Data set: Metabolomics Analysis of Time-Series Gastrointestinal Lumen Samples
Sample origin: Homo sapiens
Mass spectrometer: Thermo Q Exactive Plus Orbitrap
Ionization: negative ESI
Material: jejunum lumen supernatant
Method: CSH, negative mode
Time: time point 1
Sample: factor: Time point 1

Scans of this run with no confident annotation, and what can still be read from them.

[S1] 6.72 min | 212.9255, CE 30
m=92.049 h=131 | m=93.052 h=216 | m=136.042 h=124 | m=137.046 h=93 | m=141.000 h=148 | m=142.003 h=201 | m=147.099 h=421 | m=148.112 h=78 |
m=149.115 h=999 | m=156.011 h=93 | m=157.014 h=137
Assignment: Formula: undetermined. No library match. The spectrum may be mixed.

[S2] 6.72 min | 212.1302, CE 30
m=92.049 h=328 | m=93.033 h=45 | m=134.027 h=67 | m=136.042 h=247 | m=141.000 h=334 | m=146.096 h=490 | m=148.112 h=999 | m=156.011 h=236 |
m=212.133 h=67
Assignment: Precursor loses CH2O2 + H2O to 148.112. Formula: undetermined. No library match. The spectrum may be mixed.

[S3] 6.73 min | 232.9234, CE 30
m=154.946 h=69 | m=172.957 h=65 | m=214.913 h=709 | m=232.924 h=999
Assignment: Likely inorganic or metal-containing ion.
